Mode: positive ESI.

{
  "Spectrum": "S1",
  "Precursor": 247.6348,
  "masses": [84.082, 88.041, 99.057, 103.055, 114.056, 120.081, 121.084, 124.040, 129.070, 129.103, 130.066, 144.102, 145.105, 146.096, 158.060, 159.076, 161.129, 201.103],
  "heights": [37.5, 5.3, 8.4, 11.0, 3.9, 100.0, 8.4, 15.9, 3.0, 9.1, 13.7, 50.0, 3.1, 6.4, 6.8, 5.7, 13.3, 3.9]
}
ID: Unassigned. It comes off at 109 s.

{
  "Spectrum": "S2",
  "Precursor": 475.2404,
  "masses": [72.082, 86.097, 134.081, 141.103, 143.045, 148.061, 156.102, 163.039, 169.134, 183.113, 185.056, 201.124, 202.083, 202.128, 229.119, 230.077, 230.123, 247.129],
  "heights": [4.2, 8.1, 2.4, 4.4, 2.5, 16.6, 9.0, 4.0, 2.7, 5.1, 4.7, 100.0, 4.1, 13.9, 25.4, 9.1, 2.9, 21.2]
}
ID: The ion is C20H35N4O9+. Likely class: Polypeptides. This scan alone may not settle the call. (p = 0.97). It comes off at 112 s.
Peaks: 86.097 = C5H12N+; 141.103 = C7H13N2O+; 148.061 = C5H10NO4+; 156.102 = C8H14NO2+; 163.039 = C9H7O3+; 183.113 = C9H15N2O2+; 185.056 = C7H9N2O4+; 201.124 = C9H17N2O3+; 202.083 = C7H12N3O4+; 229.119 = C10H17N2O4+; 230.077 = C8H12N3O5+; 247.129 = C10H19N2O5+

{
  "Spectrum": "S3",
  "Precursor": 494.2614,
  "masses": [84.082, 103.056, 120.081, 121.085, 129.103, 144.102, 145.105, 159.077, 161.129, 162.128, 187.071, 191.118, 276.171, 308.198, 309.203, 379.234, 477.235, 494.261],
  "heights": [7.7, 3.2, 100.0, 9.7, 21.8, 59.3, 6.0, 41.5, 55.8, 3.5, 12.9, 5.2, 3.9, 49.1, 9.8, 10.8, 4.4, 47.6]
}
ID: By mass alone: 159.077 C6H11N2O3+. Ranked ion formulas (unconfirmed): C23H36N5O7+ 0.15. It comes off at 113 s.

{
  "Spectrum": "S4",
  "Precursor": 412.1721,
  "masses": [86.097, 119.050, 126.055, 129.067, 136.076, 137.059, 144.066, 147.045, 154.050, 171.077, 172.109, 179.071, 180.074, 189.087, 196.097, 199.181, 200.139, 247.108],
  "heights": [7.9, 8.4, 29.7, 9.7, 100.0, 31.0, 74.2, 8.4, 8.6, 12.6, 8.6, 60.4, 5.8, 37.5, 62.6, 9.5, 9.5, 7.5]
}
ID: Ion C18H26N3O8+, likely [M+H]+ of C18H25N3O8; structure open. (p = 0.82). It comes off at 114 s.
Peaks: 86.097 = C5H12N+; 119.050 = C8H7O+; 126.055 = C6H8NO2+; 129.067 = C5H9N2O2+; 137.059 = C8H9O2+; 144.066 = C6H10NO3+; 147.045 = C9H7O2+; 154.050 = C7H8NO3+; 171.077 = C7H11N2O3+; 172.109 = C7H14N3O2+; 179.071 = C10H11O3+; 189.087 = C7H13N2O4+; 196.097 = C10H14NO3+; 200.139 = C9H18N3O2+; 247.108 = C13H15N2O3+ (loss of C5H11NO5)

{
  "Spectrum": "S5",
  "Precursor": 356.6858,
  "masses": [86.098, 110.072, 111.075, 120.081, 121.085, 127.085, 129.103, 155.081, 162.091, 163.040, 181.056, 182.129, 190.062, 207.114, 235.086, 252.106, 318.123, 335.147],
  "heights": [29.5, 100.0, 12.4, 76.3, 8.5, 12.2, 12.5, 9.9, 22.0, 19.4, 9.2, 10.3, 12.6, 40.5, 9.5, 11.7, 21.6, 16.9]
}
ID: Not annotated. It comes off at 117 s.

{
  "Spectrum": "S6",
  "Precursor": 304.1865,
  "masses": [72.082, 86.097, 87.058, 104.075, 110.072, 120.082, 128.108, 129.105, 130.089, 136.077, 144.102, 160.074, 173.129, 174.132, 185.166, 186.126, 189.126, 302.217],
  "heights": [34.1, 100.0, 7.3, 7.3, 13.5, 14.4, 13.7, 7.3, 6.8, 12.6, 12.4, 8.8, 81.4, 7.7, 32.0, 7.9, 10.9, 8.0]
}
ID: Best ion formula, uncertain: C13H26N3O5+. Another ion of the same compound would help confirm this. (p = 0.64). It comes off at 118 s.
Peaks: 86.097 = C5H12N+; 110.072 = C5H8N3+ (loss of C8H18O5); 128.108 = C7H14NO+ (loss of C6H12N2O4); 144.102 = C7H14NO2+ (loss of C6H12N2O3); 173.129 = C8H17N2O2+ (loss of C5H9NO3); 185.166 = C10H21N2O+ (loss of C3H5NO4); 189.126 = C11H15N3+•

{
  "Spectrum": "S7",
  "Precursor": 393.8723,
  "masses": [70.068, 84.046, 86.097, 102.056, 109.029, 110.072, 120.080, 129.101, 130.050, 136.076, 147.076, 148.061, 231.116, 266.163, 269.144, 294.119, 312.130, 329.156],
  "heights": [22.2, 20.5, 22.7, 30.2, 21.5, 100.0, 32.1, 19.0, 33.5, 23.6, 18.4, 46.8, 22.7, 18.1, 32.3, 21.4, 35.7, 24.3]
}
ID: By mass alone: 130.050 C5H8NO3+, 102.056 C4H8NO2+, 86.097 C5H12N+. Possible markers: 86.097 (leucine or isoleucine immonium). It comes off at 120 s.

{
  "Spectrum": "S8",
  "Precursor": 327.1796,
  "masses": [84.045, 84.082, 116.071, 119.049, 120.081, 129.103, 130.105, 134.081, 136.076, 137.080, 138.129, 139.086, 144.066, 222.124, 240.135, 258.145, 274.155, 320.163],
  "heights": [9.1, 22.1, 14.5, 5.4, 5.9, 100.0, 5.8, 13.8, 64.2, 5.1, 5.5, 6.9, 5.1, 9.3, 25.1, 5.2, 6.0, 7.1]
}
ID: By mass alone: 138.129 C9H16N+, 134.081 C5H12NO3+, 116.071 C5H10NO2+, 84.082 C5H10N+, 84.045 C4H6NO+. Possible markers: 84.082 (lysine or pipecolate immonium). It comes off at 121 s.

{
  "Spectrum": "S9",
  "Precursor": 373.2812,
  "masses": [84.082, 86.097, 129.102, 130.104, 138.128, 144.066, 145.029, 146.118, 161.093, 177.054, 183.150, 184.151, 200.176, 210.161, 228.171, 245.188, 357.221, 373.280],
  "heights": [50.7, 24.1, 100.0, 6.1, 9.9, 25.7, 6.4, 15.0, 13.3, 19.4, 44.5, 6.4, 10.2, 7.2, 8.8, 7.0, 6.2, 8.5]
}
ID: Tentatively Lys-Ile-Leu, CCC(C)C(NC(=O)C(N)CCCCN)C(=O)NC(CC(C)C)C(=O)O or a related isomer (C18H36N4O4, [M+H]+). Likely class: Polypeptides. (p = 0.51). It comes off at 126 s.
Peaks: 86.097 = C5H12N+; 138.128 = C9H16N+; 144.066 = C6H10NO3+; 145.029 = C9H5O2+; 146.118 = C7H16NO2+; 161.093 = C6H13N2O3+; 183.150 = C10H19N2O+ (loss of C8H18N2O3); 200.176 = C10H22N3O+ (loss of C8H15NO3); 210.161 = C11H20N3O+ (loss of C7H17NO3); 228.171 = C11H22N3O2+ (loss of C7H15NO2); 245.188 = C12H25N2O3+ (loss of C6H12N2O); 373.280 = precursor

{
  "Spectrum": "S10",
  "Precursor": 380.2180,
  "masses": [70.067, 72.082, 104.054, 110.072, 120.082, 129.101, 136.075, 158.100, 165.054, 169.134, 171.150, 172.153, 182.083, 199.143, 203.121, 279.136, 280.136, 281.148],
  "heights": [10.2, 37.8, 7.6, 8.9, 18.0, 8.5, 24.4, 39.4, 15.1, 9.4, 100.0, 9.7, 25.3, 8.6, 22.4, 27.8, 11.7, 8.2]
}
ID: By mass alone: 72.082 C4H10N+. It comes off at 127 s.

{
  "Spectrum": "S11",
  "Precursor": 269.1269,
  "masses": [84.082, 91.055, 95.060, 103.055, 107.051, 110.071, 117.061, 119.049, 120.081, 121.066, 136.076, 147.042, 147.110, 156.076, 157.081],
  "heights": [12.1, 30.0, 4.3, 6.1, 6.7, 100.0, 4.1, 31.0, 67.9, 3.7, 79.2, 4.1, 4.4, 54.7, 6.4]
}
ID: By mass alone: 110.071 C5H8N3+, 103.055 C8H7+, 91.055 C7H7+, 84.082 C5H10N+. Possible markers: 110.071 (histidine immonium), 91.055 (benzyl or tropylium). It comes off at 139 s.

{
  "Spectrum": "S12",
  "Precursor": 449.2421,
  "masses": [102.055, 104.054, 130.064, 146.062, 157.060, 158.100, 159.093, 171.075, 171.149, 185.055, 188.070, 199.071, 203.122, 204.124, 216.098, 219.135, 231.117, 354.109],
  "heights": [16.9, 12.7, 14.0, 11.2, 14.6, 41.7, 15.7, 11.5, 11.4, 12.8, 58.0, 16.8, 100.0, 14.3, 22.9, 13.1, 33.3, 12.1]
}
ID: By mass alone: 102.055 C4H8NO2+. It comes off at 140 s.

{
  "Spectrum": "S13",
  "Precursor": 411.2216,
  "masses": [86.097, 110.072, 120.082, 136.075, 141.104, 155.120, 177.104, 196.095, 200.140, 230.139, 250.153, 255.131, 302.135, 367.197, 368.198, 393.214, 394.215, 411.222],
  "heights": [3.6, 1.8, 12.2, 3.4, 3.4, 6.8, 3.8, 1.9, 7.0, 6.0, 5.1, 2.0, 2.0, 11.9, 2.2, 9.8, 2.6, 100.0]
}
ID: Ion C17H32N4NaO6+, likely [M+Na]+ of C17H32N4O6; structure open. (p = 0.83). It comes off at 143 s.
Peaks: 86.097 = C5H12N+; 110.072 = C5H8N3+; 141.104 = C7H13N2O+; 177.104 = C10H13N2O+; 196.095 = C8H15NNaO3+; 200.140 = C9H18N3O2+; 230.139 = C11H20NO4+ (loss of C6H12N3NaO2); 250.153 = C11H21N3NaO2+ (loss of C6H11NO4); 393.214 = C17H30N4NaO5+ (loss of H2O); 411.222 = precursor

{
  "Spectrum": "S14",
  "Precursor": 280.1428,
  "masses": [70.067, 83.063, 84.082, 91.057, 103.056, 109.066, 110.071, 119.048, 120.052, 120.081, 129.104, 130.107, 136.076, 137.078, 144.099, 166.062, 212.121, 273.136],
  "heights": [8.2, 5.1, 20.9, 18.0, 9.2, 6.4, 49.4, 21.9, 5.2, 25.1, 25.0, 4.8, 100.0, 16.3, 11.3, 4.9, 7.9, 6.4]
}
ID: By mass alone: 110.071 C5H8N3+, 109.066 C7H9O+. Possible markers: 110.071 (histidine immonium). It comes off at 144 s.

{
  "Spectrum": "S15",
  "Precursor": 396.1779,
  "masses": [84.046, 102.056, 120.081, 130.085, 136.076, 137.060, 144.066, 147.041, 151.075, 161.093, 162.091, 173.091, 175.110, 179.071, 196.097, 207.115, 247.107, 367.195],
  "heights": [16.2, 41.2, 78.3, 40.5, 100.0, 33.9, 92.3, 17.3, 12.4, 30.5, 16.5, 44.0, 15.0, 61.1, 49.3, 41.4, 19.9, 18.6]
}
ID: Best ion formula, uncertain: C18H26N3O7+. (p = 0.57). It comes off at 144 s.
Peaks: 102.056 = C4H8NO2+; 137.060 = C8H9O2+; 144.066 = C6H10NO3+; 147.041 = C4H7N2O4+; 161.093 = C6H13N2O3+; 162.091 = C10H12NO+; 175.110 = C10H13N3+•; 179.071 = C10H11O3+; 196.097 = C10H14NO3+; 207.115 = C11H15N2O2+ (loss of C7H11NO5)

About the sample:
Source given for the study: food metagenome
Instrument: maXis
Study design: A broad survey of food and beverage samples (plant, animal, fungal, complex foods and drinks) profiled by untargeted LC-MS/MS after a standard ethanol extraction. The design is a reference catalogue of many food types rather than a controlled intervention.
Sample metadata: method: C18 reverse phase UHPLC, ESI positive, Bruker maXis impact HD; extract: ethanol-water (19:1); food category: food_source_plant; setting: solid material, frozen; material: Kiwi_fruit_raw
Title: GFOP - Food - Beverage - Data set 1
